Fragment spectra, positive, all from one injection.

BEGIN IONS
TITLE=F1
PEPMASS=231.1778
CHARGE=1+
55.0548 11 C4H7+
57.0704 11 C4H9+
62.9903 8 CH3OS+
69.0702 27 C5H9+
71.0858 7 C5H11+
77.0058 19 C2H5OS+
83.0856 16 C6H11+
85.1013 6 C6H13+
91.0212 5 C3H7OS+
95.0856 4 C7H11+
97.1013 13 C7H13+
101.0599 4
105.0369 9 C4H9OS+
111.0440 6
111.1169 8 C8H15+
129.0548 7
147.0653 6
231.1778 100 C13H27OS+ (precursor)
END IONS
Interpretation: Likely formula C13H26OS ([M+H]+, ion C13H27OS+). Retention time: 3.9 min.
Chance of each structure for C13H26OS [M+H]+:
- 1-sulfinyltridecane, CCCCCCCCCCCCC=S=O (11%)
- something else (89%)

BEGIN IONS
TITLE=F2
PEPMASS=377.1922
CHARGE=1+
55.0548 36 C4H7+
56.0499 41
56.0625 10
69.0701 9 C5H9+
81.0702 22 C6H9+
83.0492 21 C5H7O+
83.0858 10 C6H11+
84.0446 100
86.0603 35
95.0857 8 C7H11+
97.0648 10 C6H9O+
107.0855 29 C8H11+
112.0885 11
115.0391 27 C5H7O3+
122.1090 41
123.1169 91 C9H15+
125.0959 67 C8H13O+
170.1173 36
END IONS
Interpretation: Best ion formula, uncertain: C19H30NaO6+. This scan alone may not settle the call. Retention time: 3.9 min.

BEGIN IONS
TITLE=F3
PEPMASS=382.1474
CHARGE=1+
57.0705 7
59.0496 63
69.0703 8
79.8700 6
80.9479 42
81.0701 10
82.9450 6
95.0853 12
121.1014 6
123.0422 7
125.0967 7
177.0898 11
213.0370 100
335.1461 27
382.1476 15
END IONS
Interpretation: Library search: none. Formula: undetermined. Small ions: 125.0967 C8H13O+, 121.1014 C9H13+, 95.0853 C7H11+, 81.0701 C6H9+, 69.0703 C5H9+, 59.0496 C3H7O+, 57.0705 C4H9+. Retention time: 3.9 min.

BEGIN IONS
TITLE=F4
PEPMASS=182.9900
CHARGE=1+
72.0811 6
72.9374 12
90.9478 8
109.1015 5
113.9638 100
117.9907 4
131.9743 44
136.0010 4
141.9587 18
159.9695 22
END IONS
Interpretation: Reads as inorganic or metal-containing ion. Retention time: 4.0 min.

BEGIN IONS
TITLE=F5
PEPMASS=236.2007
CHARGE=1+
57.0704 10 C4H9+
81.0701 2 C6H9+
82.9449 3
91.0541 2 C7H7+
95.0854 3 C7H11+
105.0694 2 C8H9+
107.0854 3 C8H11+
109.1014 3 C8H13+
121.1015 4 C9H13+
137.0960 4 C9H13O+ loss of C6H13N
149.1334 2 C11H17+ loss of C4H9NO
161.1325 3 C12H17+ loss of C3H9NO
177.1642 2 C13H21+ loss of C2H5NO
179.1067 4
191.1427 11 C13H19O+ loss of C2H7N
193.1587 3 C13H21O+ loss of C2H5N
219.1383 14
236.2009 100 C15H26NO+ (precursor)
END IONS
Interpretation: Best ion formula, uncertain: C15H26NO+. Retention time: 4.0 min.

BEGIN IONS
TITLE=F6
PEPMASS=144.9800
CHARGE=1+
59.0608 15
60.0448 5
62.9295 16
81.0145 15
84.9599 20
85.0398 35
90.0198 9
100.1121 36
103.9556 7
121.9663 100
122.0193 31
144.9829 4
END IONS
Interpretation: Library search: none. Formula: undetermined. Losses from the precursor: C2H4O2 to 84.9599. Retention time: 4.0 min.

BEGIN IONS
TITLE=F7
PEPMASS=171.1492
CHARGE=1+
55.0548 12 C4H7+
69.0703 3 C5H9+
72.0447 47 C3H6NO+ loss of C6H13N
83.0857 14 C6H11+ loss of C3H8N2O
88.9528 26
89.0710 68 C3H9N2O+ loss of C6H10
100.1121 50 C6H14N+ loss of C3H5NO
106.9630 4
113.1073 7 C6H13N2+ loss of C3H6O
125.9610 4
130.0612 24
130.9665 12
142.1464 20
147.9449 3
148.9768 25
171.1493 100 C9H19N2O+ (precursor)
END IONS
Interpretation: Likely formula C9H18N2O ([M+H]+, ion C9H19N2O+). Retention time: 4.0 min.
Chance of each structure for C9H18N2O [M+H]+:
- 3-Cyclohexyl-1,1-dimethylurea, CN(C)C(=O)NC1CCCCC1 (32%)
- 1-Cyclohexyl-3-ethylurea, CCNC(=O)NC1CCCCC1 (4%)
- something else (64%)

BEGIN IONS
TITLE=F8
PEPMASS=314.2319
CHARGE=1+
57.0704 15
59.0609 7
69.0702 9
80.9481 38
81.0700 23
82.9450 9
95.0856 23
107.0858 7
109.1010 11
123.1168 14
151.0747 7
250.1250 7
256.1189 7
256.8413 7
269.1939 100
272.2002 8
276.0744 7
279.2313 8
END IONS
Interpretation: Composition C17H32NO4+; not identified further. This scan alone may not settle the call. Some main peaks are unassigned, so the spectrum may be mixed. Retention time: 4.0 min.

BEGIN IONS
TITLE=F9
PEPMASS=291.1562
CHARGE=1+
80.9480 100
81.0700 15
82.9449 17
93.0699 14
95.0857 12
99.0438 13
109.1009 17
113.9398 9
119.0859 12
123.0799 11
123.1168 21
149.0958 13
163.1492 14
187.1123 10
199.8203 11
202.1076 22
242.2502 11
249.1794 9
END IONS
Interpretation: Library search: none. Formula: undetermined. Small ions: 163.1492 C12H19+, 123.1168 C9H15+, 119.0859 C9H11+, 109.1009 C8H13+, 95.0857 C7H11+, 93.0699 C7H9+, 81.0700 C6H9+. Retention time: 4.0 min.

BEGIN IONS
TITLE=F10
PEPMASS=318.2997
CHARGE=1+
56.0499 5 C3H6N+
57.0703 6 C4H9+
69.0702 18 C5H9+
74.0605 8 C3H8NO+
80.9482 5
81.0701 5 C6H9+
82.9448 5
83.0856 7 C6H11+
88.0759 16 C4H10NO+
95.0856 16 C7H11+
109.1012 28 C8H13+
113.0960 5 C7H13O+
121.1008 4 C9H13+
123.1169 7 C9H15+
155.1064 8 C9H15O2+
248.8910 5
270.2794 43 C17H36NO+ loss of CH4O2
318.2997 100 C18H40NO3+ (precursor)
END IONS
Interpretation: Best ion formula, uncertain: C18H40NO3+. Retention time: 4.0 min.

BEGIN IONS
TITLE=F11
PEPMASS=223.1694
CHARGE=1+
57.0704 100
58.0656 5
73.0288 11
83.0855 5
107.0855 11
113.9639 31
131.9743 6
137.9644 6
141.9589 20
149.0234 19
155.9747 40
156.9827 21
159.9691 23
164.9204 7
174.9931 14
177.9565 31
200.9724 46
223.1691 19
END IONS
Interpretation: Composition C14H23O2+; not identified further. This scan alone may not settle the call. Some main peaks are unassigned, so the spectrum may be mixed. Retention time: 4.0 min.

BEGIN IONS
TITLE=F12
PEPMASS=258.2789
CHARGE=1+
57.0704 7 C4H9+
58.0656 5 C3H8N+
71.0858 4 C5H11+
80.9481 7
83.0855 5 C6H11+
95.0858 5 C7H11+
97.1017 3 C7H13+
107.0693 3
110.1316 3
111.0803 3
123.1173 4 C9H15+
156.9592 3
248.9926 3
258.2791 100 C16H36NO+ (precursor)
END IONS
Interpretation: Best ion formula, uncertain: C16H36NO+. Retention time: 4.0 min.

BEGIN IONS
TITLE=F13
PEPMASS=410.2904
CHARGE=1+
56.0500 60 C3H6N+
58.0657 7 C3H8N+
72.0811 22 C4H10N+
80.9480 11
81.0701 36 C6H9+
82.0652 10 C5H8N+
93.0700 9 C7H9+
95.0855 7 C7H11+
100.0758 91 C5H10NO+
107.0856 10 C8H11+
121.1009 10 C9H13+
123.1171 20 C9H15+
133.0651 9 C9H9O+
138.1278 27 C9H16N+
142.1229 24 C8H16NO+
156.1385 100 C9H18NO+
310.2032 10 C17H28NO4+
410.2903 54 C23H40NO5+ (precursor)
END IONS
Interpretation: Best ion formula, uncertain: C23H40NO5+. Retention time: 4.0 min.

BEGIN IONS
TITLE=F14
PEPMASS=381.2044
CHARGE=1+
52.0438 2
53.8954 2
80.9481 3
95.0493 3 C6H7O+
108.1267 2
111.0801 3 C7H11O+
119.0857 2 C9H11+
131.0858 3 C10H11+
161.1329 3 C12H17+
177.0893 17 C9H14NaO2+
184.0667 2
227.1047 9 C13H16NaO2+
264.1980 2
353.2097 9 C21H30NaO3+ loss of CO
381.2038 100 C22H30NaO4+ (precursor)
END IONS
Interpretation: Best ion formula, uncertain: C22H30NaO4+. Retention time: 4.0 min.
Chance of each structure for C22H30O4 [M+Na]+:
- COc1cccc(CCCC(=O)CCC2(CC(C)C)C(=O)CCC2=O)c1 (14%)
- CCCC1(CCC(=O)CCCc2cccc(OC)c2)C(=O)CCCC1=O (8%)
- CC(C)(OC(=O)C1CC2CC1C1C3C=CC(C3)C21)C1CCCCC(=O)O1 (4%)
- something else (74%)

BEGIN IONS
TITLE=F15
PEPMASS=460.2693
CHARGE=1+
69.0338 5 C4H5O+
107.0857 5 C8H11+
119.0856 100 C9H11+
133.0648 26 C9H9O+
135.0805 28 C9H11O+
281.1380 5 C15H21O5+
END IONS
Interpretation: Likely formula C26H34O6 ([M+NH4]+, ion C26H38NO6+). This scan alone may not settle the call. Retention time: 4.1 min.

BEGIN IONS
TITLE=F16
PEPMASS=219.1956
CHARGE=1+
55.0547 34 C4H7+
57.0703 55 C4H9+ (piece *CCCC)
83.0859 22 C6H11+
87.0446 6 C4H7O2+
89.0598 100
101.0962 37 C6H13O+ (piece *CCOCCCC)
107.0705 11 C4H11O3+
145.1017 6
145.1224 12 C8H17O2+ (piece *CCOCCOCCCC)
172.9534 12
201.1278 13
201.1657 6
211.8937 5
END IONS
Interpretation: [M+H]+ of C12H26O3, probably 1-[2-(2-butoxyethoxy)ethoxy]butane, CCCCOCCOCCOCCCC. Likely class: Organooxygen compounds. Retention time: 4.1 min.
Chance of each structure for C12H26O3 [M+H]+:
- 1-[2-(2-butoxyethoxy)ethoxy]butane, CCCCOCCOCCOCCCC (71%)
- something else (29%)

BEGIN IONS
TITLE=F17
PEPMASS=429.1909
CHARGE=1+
69.0339 6 C4H5O+
105.0699 10 C8H9+
111.0441 8 C6H7O2+
119.0856 100 C9H11+
133.0649 88 C9H9O+
133.1013 77 C10H13+
135.0807 9 C9H11O+
149.0965 5 C10H13O+
279.1235 7 C15H19O5+
END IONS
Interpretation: Best ion formula, uncertain: C24H29O7+. Retention time: 4.1 min.

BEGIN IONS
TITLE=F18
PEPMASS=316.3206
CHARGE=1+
57.0704 7 C4H9+
69.0702 2 C5H9+
70.0654 4
71.0860 5 C5H11+
80.9480 4
81.0700 3 C6H9+
85.1015 3 C6H13+
88.0758 13
95.0856 3 C7H11+
105.0700 5
106.0863 24
107.0854 1 C8H11+
109.1012 4 C8H13+
123.1169 3 C9H15+
253.1945 2
284.1642 13
285.1678 3
316.3209 100 C19H42NO2+ (precursor)
END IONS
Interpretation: Composition C19H42NO2+; not identified further. This scan alone may not settle the call. Retention time: 4.1 min.

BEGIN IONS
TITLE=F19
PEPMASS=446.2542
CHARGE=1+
69.0338 13 C4H5O+
83.0492 4 C5H7O+
105.0696 8 C8H9+
107.0855 11 C8H11+
119.0856 100 C9H11+
129.0546 9 C6H9O3+
133.0649 11 C9H9O+
133.1013 81 C10H13+
135.0804 33 C9H11O+
147.0655 8 C6H11O4+
149.0963 31 C10H13O+
END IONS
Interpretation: Likely formula C25H32O6 ([M+NH4]+, ion C25H36NO6+). Retention time: 4.1 min.
Chance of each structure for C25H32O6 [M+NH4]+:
- Cc1ccc(C2OC3COC(c4ccc(C(C)C)cc4)OC3C(C(O)CO)O2)cc1C (12%)
- Cc1ccc(C2OCC3OC(c4ccc(C(C)C)cc4)OC(C(O)CO)C3O2)cc1C (4%)
- something else (84%)

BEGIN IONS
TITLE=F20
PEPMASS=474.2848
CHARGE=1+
69.0340 8 C4H5O+
119.0857 100 C9H11+
133.1013 82 C10H13+
135.0805 24 C9H11O+
149.0962 24 C10H13O+
429.2273 8 C25H33O6+ loss of C2H7N
END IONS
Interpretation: Best ion formula, uncertain: C27H40NO6+. Retention time: 4.1 min.

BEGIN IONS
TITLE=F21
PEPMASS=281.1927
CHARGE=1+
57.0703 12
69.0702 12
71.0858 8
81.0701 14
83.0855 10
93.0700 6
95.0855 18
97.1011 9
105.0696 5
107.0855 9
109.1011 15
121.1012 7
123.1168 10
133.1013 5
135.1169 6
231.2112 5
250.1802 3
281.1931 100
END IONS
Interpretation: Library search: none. Formula candidates: C17H29OS+ 0.11. Small ions: 135.1169 C10H15+, 133.1013 C10H13+, 123.1168 C9H15+, 121.1012 C9H13+, 109.1011 C8H13+, 107.0855 C8H11+, 105.0696 C8H9+, 97.1011 C7H13+, 95.0855 C7H11+, 93.0700 C7H9+, 83.0855 C6H11+, 81.0701 C6H9+, 71.0858 C5H11+, 69.0702 C5H9+, 57.0703 C4H9+. Retention time: 4.1 min.

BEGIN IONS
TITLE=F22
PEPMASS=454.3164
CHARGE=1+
56.0500 15 C3H6N+
58.0656 5 C3H8N+
72.0812 5 C4H10N+
81.0701 11 C6H9+
100.0758 23 C5H10NO+
138.1280 6 C9H16N+
142.1227 100 C8H16NO+
156.1384 53 C9H18NO+
195.1377 17 C12H19O2+
199.1692 22 C12H23O2+
281.1753 11 C16H25O4+
314.1952 6 C16H28NO5+
354.2278 42 C19H32NO5+
454.3171 90 C25H44NO6+ (precursor)
END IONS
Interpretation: Likely formula C25H43NO6 ([M+H]+, ion C25H44NO6+). Retention time: 4.1 min.

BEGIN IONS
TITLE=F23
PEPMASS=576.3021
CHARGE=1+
81.0703 10 C6H9+
83.0493 9 C5H7O+
89.0605 7 C4H9O2+
111.0447 32 C6H7O2+
129.0549 7 C6H9O3+
169.0866 31 C9H13O3+
187.0967 100 C9H15O4+
227.1290 15 C12H19O4+
246.1173 6
363.7604 7
373.1863 15 C18H29O8+
517.8892 7
559.2787 34 C27H43O12+ loss of NH3
END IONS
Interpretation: Likely formula C27H42O12 ([M+NH4]+, ion C27H46NO12+). Retention time: 4.2 min.

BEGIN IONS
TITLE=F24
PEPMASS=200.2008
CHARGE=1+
55.9349 2
57.0704 10 C4H9+
71.0859 2 C5H11+
74.0603 4 C3H8NO+
74.0967 4 C4H12N+
76.9281 3
82.9450 2
83.0857 2 C6H11+
88.0757 14 C4H10NO+
88.9683 2
100.0758 2 C5H10NO+
102.0914 8 C5H12NO+ loss of C7H14
116.1075 3 C6H14NO+ loss of C6H12
128.9508 7
135.9455 2
146.9613 4
158.9612 2
200.2009 100 C12H26NO+ (precursor)
END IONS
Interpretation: [M+H]+ of C12H25NO; a weak lead is Dodecanamide, CCCCCCCCCCCC(N)=O or something close to it. Retention time: 4.2 min.
Chance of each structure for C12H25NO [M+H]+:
- Dodecanamide, CCCCCCCCCCCC(N)=O (63%)
- something else (37%)

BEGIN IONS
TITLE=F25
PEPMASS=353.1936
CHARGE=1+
57.0704 14 C4H9+
80.9480 6
81.0700 3 C6H9+
95.0852 6 C7H11+
109.1011 7 C8H13+
127.1116 8 C8H15O+
169.0474 38 C6H10NaO4+
185.1537 72 C11H21O2+
230.1400 6
353.1937 100 C17H30NaO6+ (precursor)
END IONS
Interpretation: Likely formula C17H30O6 ([M+Na]+, ion C17H30NaO6+). This scan alone may not settle the call. Retention time: 4.2 min.

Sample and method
Source given for the study: environmental samples
Acquired on: Q Exactive
Preparation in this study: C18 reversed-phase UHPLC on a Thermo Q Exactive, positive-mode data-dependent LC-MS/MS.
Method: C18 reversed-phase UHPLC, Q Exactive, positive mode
Title: EMP 500 Metabolomics
Keywords: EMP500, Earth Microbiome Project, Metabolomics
